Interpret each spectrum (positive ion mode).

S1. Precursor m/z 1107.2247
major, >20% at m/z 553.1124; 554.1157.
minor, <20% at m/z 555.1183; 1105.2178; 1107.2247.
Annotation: Tentative composition C62H41O20+. The selected precursor is its M+2 isotope peak.

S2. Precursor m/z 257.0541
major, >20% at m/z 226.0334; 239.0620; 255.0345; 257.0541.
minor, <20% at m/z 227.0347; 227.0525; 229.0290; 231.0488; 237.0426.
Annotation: Reads as inorganic or metal-containing ion. This scan alone may not settle the call. Confidence 0.78.

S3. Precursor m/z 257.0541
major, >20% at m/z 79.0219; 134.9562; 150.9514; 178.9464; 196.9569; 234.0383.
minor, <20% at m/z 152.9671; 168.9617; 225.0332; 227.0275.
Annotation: Reads as inorganic or metal-containing ion. Confidence 0.80.

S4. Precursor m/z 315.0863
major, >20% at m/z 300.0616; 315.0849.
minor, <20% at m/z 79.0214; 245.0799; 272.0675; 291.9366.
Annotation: Composition C17H15O6+; not identified further.

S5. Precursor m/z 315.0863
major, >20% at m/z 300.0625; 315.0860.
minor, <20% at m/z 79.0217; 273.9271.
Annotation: Likely formula C17H14O6 ([M+H]+, ion C17H15O6+). Likely class: Flavonoids. This scan alone may not settle the call. Confidence 0.86.
Peak assignments: 300.0625: C16H12O6+•; 315.0860: C17H15O6+ precursor
Chance of each structure for C17H14O6 [M+H]+: 0.27 Ermanin, COc1ccc(-c2oc3cc(O)cc(O)c3c(=O)c2OC)cc1; 0.06 Irisolidone, COc1ccc(-c2coc3cc(O)c(OC)c(O)c3c2=O)cc1; 0.06 Velutin, COc1cc(O)c2c(=O)cc(-c3ccc(O)c(OC)c3)oc2c1; 0.06 Pectolinarigenin, COc1ccc(-c2cc(=O)c3c(O)c(OC)c(O)cc3o2)cc1; 0.04 Jaranol, COc1cc(O)c2c(=O)c(OC)c(-c3ccc(O)cc3)oc2c1; 0.51 something else

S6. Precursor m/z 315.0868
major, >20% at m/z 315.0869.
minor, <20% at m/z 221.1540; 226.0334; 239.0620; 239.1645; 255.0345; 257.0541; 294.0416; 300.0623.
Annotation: Composition C17H15O6+; not identified further. This scan alone may not settle the call.

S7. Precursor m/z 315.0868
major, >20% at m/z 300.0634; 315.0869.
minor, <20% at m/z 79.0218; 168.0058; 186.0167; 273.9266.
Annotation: Likely formula C17H14O6 ([M+H]+, ion C17H15O6+). Likely class: Flavonoids. This scan alone may not settle the call. Confidence 0.86.
Peak assignments: 300.0634: C16H12O6+•; 315.0869: C17H15O6+ precursor
Chance of each structure for C17H14O6 [M+H]+: 0.27 Ermanin, COc1ccc(-c2oc3cc(O)cc(O)c3c(=O)c2OC)cc1; 0.06 Irisolidone, COc1ccc(-c2coc3cc(O)c(OC)c(O)c3c2=O)cc1; 0.06 Velutin, COc1cc(O)c2c(=O)cc(-c3ccc(O)c(OC)c3)oc2c1; 0.06 Pectolinarigenin, COc1ccc(-c2cc(=O)c3c(O)c(OC)c(O)cc3o2)cc1; 0.04 Jaranol, COc1cc(O)c2c(=O)c(OC)c(-c3ccc(O)cc3)oc2c1; 0.51 something else

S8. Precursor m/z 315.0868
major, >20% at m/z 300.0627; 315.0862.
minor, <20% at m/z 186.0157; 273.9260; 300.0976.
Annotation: Likely formula C17H14O6 ([M+H]+, ion C17H15O6+). Likely class: Flavonoids. This scan alone may not settle the call. Confidence 0.86.
Peak assignments: 300.0627: C16H12O6+•; 315.0862: C17H15O6+ precursor
Chance of each structure for C17H14O6 [M+H]+: 0.27 Ermanin, COc1ccc(-c2oc3cc(O)cc(O)c3c(=O)c2OC)cc1; 0.06 Irisolidone, COc1ccc(-c2coc3cc(O)c(OC)c(O)c3c2=O)cc1; 0.06 Velutin, COc1cc(O)c2c(=O)cc(-c3ccc(O)c(OC)c3)oc2c1; 0.06 Pectolinarigenin, COc1ccc(-c2cc(=O)c3c(O)c(OC)c(O)cc3o2)cc1; 0.04 Jaranol, COc1cc(O)c2c(=O)c(OC)c(-c3ccc(O)cc3)oc2c1; 0.51 something else

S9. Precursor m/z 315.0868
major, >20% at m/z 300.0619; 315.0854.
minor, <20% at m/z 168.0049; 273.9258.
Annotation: Likely formula C17H14O6 ([M+H]+, ion C17H15O6+). Likely class: Flavonoids. Confidence 0.75.
Peak assignments: 300.0619: C16H12O6+•; 315.0854: C17H15O6+ precursor
Chance of each structure for C17H14O6 [M+H]+: 0.15 Pectolinarigenin, COc1ccc(-c2cc(=O)c3c(O)c(OC)c(O)cc3o2)cc1; 0.12 Ermanin, COc1ccc(-c2oc3cc(O)cc(O)c3c(=O)c2OC)cc1; 0.08 Pilloin, COc1cc(O)c2c(=O)cc(-c3ccc(OC)c(O)c3)oc2c1; 0.06 Velutin, COc1cc(O)c2c(=O)cc(-c3ccc(O)c(OC)c3)oc2c1; 0.59 something else

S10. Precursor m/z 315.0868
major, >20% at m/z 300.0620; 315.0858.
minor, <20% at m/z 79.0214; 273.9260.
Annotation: Likely formula C17H14O6 ([M+H]+, ion C17H15O6+). Likely class: Flavonoids. This scan alone may not settle the call. Confidence 0.86.
Peak assignments: 300.0620: C16H12O6+•; 315.0858: C17H15O6+ precursor
Chance of each structure for C17H14O6 [M+H]+: 0.27 Ermanin, COc1ccc(-c2oc3cc(O)cc(O)c3c(=O)c2OC)cc1; 0.06 Irisolidone, COc1ccc(-c2coc3cc(O)c(OC)c(O)c3c2=O)cc1; 0.06 Velutin, COc1cc(O)c2c(=O)cc(-c3ccc(O)c(OC)c3)oc2c1; 0.06 Pectolinarigenin, COc1ccc(-c2cc(=O)c3c(O)c(OC)c(O)cc3o2)cc1; 0.04 Jaranol, COc1cc(O)c2c(=O)c(OC)c(-c3ccc(O)cc3)oc2c1; 0.51 something else

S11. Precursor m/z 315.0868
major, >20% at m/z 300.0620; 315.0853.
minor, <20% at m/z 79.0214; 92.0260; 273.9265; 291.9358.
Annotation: Likely formula C17H14O6 ([M+H]+, ion C17H15O6+). Likely class: Flavonoids. This scan alone may not settle the call. Confidence 0.86.
Peak assignments: 300.0620: C16H12O6+•; 315.0853: C17H15O6+ precursor
Chance of each structure for C17H14O6 [M+H]+: 0.27 Ermanin, COc1ccc(-c2oc3cc(O)cc(O)c3c(=O)c2OC)cc1; 0.06 Irisolidone, COc1ccc(-c2coc3cc(O)c(OC)c(O)c3c2=O)cc1; 0.06 Velutin, COc1cc(O)c2c(=O)cc(-c3ccc(O)c(OC)c3)oc2c1; 0.06 Pectolinarigenin, COc1ccc(-c2cc(=O)c3c(O)c(OC)c(O)cc3o2)cc1; 0.04 Jaranol, COc1cc(O)c2c(=O)c(OC)c(-c3ccc(O)cc3)oc2c1; 0.51 something else

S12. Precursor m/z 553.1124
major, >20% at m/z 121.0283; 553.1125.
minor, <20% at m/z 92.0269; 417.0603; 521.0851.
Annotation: Likely Bilobetin, COc1ccc(-c2cc(=O)c3c(O)cc(O)cc3o2)cc1-c1c(O)cc(O)c2c(=O)cc(-c3ccc(O)cc3)oc12 or a close isomer (C31H20O10, [M+H]+). Likely class: Flavonoids. Confidence 0.87.
Peak assignments: 121.0283: C7H5O2+; 417.0603: C23H13O8+; 521.0851: C30H17O9+; 553.1125: C31H21O10+ precursor
Chance of each structure for C31H20O10 [M+H]+: 0.22 Bilobetin, COc1ccc(-c2cc(=O)c3c(O)cc(O)cc3o2)cc1-c1c(O)cc(O)c2c(=O)cc(-c3ccc(O)cc3)oc12; 0.06 COc1c(-c2c(O)cc(O)c3c(=O)cc(-c4ccc(O)cc4)oc23)c(O)cc2oc(-c3ccc(O)cc3)cc(=O)c12; 0.04 Sotetsuflavone, COc1cc(O)c2c(=O)cc(-c3ccc(O)cc3)oc2c1-c1cc(-c2cc(=O)c3c(O)cc(O)cc3o2)ccc1O; 0.03 COc1cc(O)c2c(=O)cc(-c3ccc(O)cc3)oc2c1-c1c(-c2ccc(O)cc2)oc2cc(O)cc(O)c2c1=O; 0.65 something else

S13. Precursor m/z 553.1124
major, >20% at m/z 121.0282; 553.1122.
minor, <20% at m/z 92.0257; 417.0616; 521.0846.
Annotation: Likely Bilobetin, COc1ccc(-c2cc(=O)c3c(O)cc(O)cc3o2)cc1-c1c(O)cc(O)c2c(=O)cc(-c3ccc(O)cc3)oc12 or a close isomer (C31H20O10, [M+H]+). Likely class: Flavonoids. Confidence 0.87.
Peak assignments: 92.0257: C6H4O+•; 121.0282: C7H5O2+; 417.0616: C23H13O8+; 553.1122: C31H21O10+ precursor
Chance of each structure for C31H20O10 [M+H]+: 0.22 Bilobetin, COc1ccc(-c2cc(=O)c3c(O)cc(O)cc3o2)cc1-c1c(O)cc(O)c2c(=O)cc(-c3ccc(O)cc3)oc12; 0.06 COc1c(-c2c(O)cc(O)c3c(=O)cc(-c4ccc(O)cc4)oc23)c(O)cc2oc(-c3ccc(O)cc3)cc(=O)c12; 0.04 Sotetsuflavone, COc1cc(O)c2c(=O)cc(-c3ccc(O)cc3)oc2c1-c1cc(-c2cc(=O)c3c(O)cc(O)cc3o2)ccc1O; 0.03 COc1cc(O)c2c(=O)cc(-c3ccc(O)cc3)oc2c1-c1c(-c2ccc(O)cc2)oc2cc(O)cc(O)c2c1=O; 0.65 something else

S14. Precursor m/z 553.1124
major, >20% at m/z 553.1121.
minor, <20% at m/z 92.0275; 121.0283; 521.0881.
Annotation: Likely Bilobetin, COc1ccc(-c2cc(=O)c3c(O)cc(O)cc3o2)cc1-c1c(O)cc(O)c2c(=O)cc(-c3ccc(O)cc3)oc12 or a close isomer (C31H20O10, [M+H]+). Likely class: Flavonoids. Confidence 0.87.
Peak assignments: 121.0283: C7H5O2+; 521.0881: C30H17O9+; 553.1121: C31H21O10+ precursor
Chance of each structure for C31H20O10 [M+H]+: 0.22 Bilobetin, COc1ccc(-c2cc(=O)c3c(O)cc(O)cc3o2)cc1-c1c(O)cc(O)c2c(=O)cc(-c3ccc(O)cc3)oc12; 0.06 COc1c(-c2c(O)cc(O)c3c(=O)cc(-c4ccc(O)cc4)oc23)c(O)cc2oc(-c3ccc(O)cc3)cc(=O)c12; 0.04 Sotetsuflavone, COc1cc(O)c2c(=O)cc(-c3ccc(O)cc3)oc2c1-c1cc(-c2cc(=O)c3c(O)cc(O)cc3o2)ccc1O; 0.03 COc1cc(O)c2c(=O)cc(-c3ccc(O)cc3)oc2c1-c1c(-c2ccc(O)cc2)oc2cc(O)cc(O)c2c1=O; 0.65 something else

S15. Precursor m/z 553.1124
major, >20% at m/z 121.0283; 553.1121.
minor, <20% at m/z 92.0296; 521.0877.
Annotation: Likely Bilobetin, COc1ccc(-c2cc(=O)c3c(O)cc(O)cc3o2)cc1-c1c(O)cc(O)c2c(=O)cc(-c3ccc(O)cc3)oc12 or a close isomer (C31H20O10, [M+H]+). Likely class: Flavonoids. Confidence 0.87.
Peak assignments: 121.0283: C7H5O2+; 521.0877: C30H17O9+; 553.1121: C31H21O10+ precursor
Chance of each structure for C31H20O10 [M+H]+: 0.22 Bilobetin, COc1ccc(-c2cc(=O)c3c(O)cc(O)cc3o2)cc1-c1c(O)cc(O)c2c(=O)cc(-c3ccc(O)cc3)oc12; 0.06 COc1c(-c2c(O)cc(O)c3c(=O)cc(-c4ccc(O)cc4)oc23)c(O)cc2oc(-c3ccc(O)cc3)cc(=O)c12; 0.04 Sotetsuflavone, COc1cc(O)c2c(=O)cc(-c3ccc(O)cc3)oc2c1-c1cc(-c2cc(=O)c3c(O)cc(O)cc3o2)ccc1O; 0.03 COc1cc(O)c2c(=O)cc(-c3ccc(O)cc3)oc2c1-c1c(-c2ccc(O)cc2)oc2cc(O)cc(O)c2c1=O; 0.65 something else

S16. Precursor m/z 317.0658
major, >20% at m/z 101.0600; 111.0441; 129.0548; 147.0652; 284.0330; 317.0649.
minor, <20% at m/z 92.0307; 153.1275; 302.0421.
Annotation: Composition C16H13O7+; not identified further.

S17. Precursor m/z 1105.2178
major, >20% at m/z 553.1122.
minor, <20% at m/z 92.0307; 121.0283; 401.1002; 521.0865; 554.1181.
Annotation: Composition C62H41O20+; not identified further. Much of the strong signal is not assigned to this ion.

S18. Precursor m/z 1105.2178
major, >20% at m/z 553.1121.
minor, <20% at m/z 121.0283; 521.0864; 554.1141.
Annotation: Composition C62H41O20+; not identified further. Much of the strong signal is not assigned to this ion.

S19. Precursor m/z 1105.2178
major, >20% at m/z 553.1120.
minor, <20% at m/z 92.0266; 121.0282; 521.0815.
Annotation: Composition C62H41O20+; not identified further. Much of the strong signal is not assigned to this ion.

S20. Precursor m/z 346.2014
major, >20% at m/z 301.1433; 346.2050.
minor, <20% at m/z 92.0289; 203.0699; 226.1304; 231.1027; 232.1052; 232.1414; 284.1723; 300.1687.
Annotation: Tentative composition C20H28NO4+. This scan alone may not settle the call. Confidence 0.75.
Peak assignments: 203.0699: C12H11O3+; 301.1433: C18H21O4+; 346.2050: C20H28NO4+ precursor

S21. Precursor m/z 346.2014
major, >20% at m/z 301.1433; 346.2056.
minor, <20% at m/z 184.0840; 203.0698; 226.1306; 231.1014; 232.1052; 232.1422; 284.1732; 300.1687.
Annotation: Tentative composition C20H28NO4+. This scan alone may not settle the call. Confidence 0.75.
Peak assignments: 301.1433: C18H21O4+

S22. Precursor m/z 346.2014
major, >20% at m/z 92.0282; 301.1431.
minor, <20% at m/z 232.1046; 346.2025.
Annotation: Tentative composition C20H28NO4+. Confidence 0.76.
Peak assignments: 301.1431: C18H21O4+; 346.2025: C20H28NO4+ precursor

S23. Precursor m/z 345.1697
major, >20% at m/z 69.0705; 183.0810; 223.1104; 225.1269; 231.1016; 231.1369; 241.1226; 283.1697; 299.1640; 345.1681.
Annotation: Likely Galdosol, CC(C)c1cc2c(c(O)c1O)C13CCCC(C)(C)C1C(OC3=O)C2=O or a close isomer (C20H24O5, [M+H]+). Confidence 0.75.
Peak assignments: 69.0705: C5H9+; 183.0810: C13H11O+; 225.1269: C16H17O+; 231.1016: C14H15O3+; 241.1226: C16H17O2+; 283.1697: C19H23O2+; 299.1640: C19H23O3+; 345.1681: C20H25O5+ precursor
Chance of each structure for C20H24O5 [M+H]+: 0.40 Galdosol, CC(C)c1cc2c(c(O)c1O)C13CCCC(C)(C)C1C(OC3=O)C2=O; 0.03 CC(C)c1cc2c(c(O)c1O)C13CCCC(C)(C)C1C(=O)C2OC3=O; 0.57 something else

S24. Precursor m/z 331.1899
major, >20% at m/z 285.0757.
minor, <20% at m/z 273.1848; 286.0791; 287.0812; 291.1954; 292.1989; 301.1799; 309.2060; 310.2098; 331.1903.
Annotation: Tentative composition C20H27O4+. This scan alone may not settle the call. Much of the strong signal is not assigned to this ion.

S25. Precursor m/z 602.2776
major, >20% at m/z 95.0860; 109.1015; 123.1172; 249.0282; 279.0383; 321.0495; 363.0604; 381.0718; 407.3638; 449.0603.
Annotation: Fragments with one fitting formula: 123.1172 C9H15+, 109.1015 C8H13+, 95.0860 C7H11+.

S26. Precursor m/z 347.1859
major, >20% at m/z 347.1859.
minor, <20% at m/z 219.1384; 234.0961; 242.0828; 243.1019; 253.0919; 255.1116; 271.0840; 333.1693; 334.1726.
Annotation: Composition C20H27O5+; not identified further. This scan alone may not settle the call.

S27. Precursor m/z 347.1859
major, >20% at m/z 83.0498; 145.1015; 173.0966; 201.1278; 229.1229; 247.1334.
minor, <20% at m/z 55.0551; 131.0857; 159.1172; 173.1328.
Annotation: [M+H]+ of C20H26O5; a weak lead is Brevilin a, CC=C(C)C(=O)OC1C2C(CC(C)C3C=CC(=O)C31C)OC(=O)C2C or something close to it. Likely class: Prenol lipids. Confidence 0.57.
Peak assignments: 55.0551: C4H7+; 83.0498: C5H7O+; 131.0857: C10H11+; 145.1015: C11H13+; 159.1172: C12H15+; 173.0966: C12H13O+; 173.1328: C13H17+; 201.1278: C14H17O+; 229.1229: C15H17O2+; 247.1334: C15H19O3+
Chance of each structure for C20H26O5 [M+H]+: 0.37 Brevilin a, CC=C(C)C(=O)OC1C2C(CC(C)C3C=CC(=O)C31C)OC(=O)C2C; 0.04 Senecioylplenolin, CC(C)=CC(=O)OC1C2C(CC(C)C3C=CC(=O)C31C)OC(=O)C2C; 0.59 something else

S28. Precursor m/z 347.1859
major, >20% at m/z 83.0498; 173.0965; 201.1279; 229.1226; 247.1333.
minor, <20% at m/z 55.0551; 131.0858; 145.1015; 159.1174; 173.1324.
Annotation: [M+H]+ of C20H26O5; a weak lead is Brevilin a, CC=C(C)C(=O)OC1C2C(CC(C)C3C=CC(=O)C31C)OC(=O)C2C or something close to it. Likely class: Prenol lipids. Confidence 0.58.
Peak assignments: 55.0551: C4H7+; 83.0498: C5H7O+; 131.0858: C10H11+; 145.1015: C11H13+; 159.1174: C12H15+; 173.0965: C12H13O+; 173.1324: C13H17+; 201.1279: C14H17O+; 229.1226: C15H17O2+; 247.1333: C15H19O3+
Chance of each structure for C20H26O5 [M+H]+: 0.37 Brevilin a, CC=C(C)C(=O)OC1C2C(CC(C)C3C=CC(=O)C31C)OC(=O)C2C; 0.04 Senecioylplenolin, CC(C)=CC(=O)OC1C2C(CC(C)C3C=CC(=O)C31C)OC(=O)C2C; 0.59 something else

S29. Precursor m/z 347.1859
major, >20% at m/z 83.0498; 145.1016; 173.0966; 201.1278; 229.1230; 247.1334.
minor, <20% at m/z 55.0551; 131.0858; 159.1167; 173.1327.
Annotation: [M+H]+ of C20H26O5; a weak lead is Brevilin a, CC=C(C)C(=O)OC1C2C(CC(C)C3C=CC(=O)C31C)OC(=O)C2C or something close to it. Likely class: Prenol lipids. Confidence 0.58.
Peak assignments: 55.0551: C4H7+; 83.0498: C5H7O+; 131.0858: C10H11+; 145.1016: C11H13+; 159.1167: C12H15+; 173.0966: C12H13O+; 173.1327: C13H17+; 201.1278: C14H17O+; 229.1230: C15H17O2+; 247.1334: C15H19O3+
Chance of each structure for C20H26O5 [M+H]+: 0.37 Brevilin a, CC=C(C)C(=O)OC1C2C(CC(C)C3C=CC(=O)C31C)OC(=O)C2C; 0.04 Senecioylplenolin, CC(C)=CC(=O)OC1C2C(CC(C)C3C=CC(=O)C31C)OC(=O)C2C; 0.59 something else

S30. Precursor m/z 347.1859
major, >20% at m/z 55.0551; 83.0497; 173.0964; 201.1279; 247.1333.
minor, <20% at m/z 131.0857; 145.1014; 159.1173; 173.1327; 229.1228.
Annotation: [M+H]+ of C20H26O5; a weak lead is Brevilin a, CC=C(C)C(=O)OC1C2C(CC(C)C3C=CC(=O)C31C)OC(=O)C2C or something close to it. Likely class: Prenol lipids. Confidence 0.58.
Peak assignments: 55.0551: C4H7+; 83.0497: C5H7O+; 131.0857: C10H11+; 145.1014: C11H13+; 159.1173: C12H15+; 173.0964: C12H13O+; 173.1327: C13H17+; 201.1279: C14H17O+; 229.1228: C15H17O2+; 247.1333: C15H19O3+
Chance of each structure for C20H26O5 [M+H]+: 0.37 Brevilin a, CC=C(C)C(=O)OC1C2C(CC(C)C3C=CC(=O)C31C)OC(=O)C2C; 0.04 Senecioylplenolin, CC(C)=CC(=O)OC1C2C(CC(C)C3C=CC(=O)C31C)OC(=O)C2C; 0.59 something else
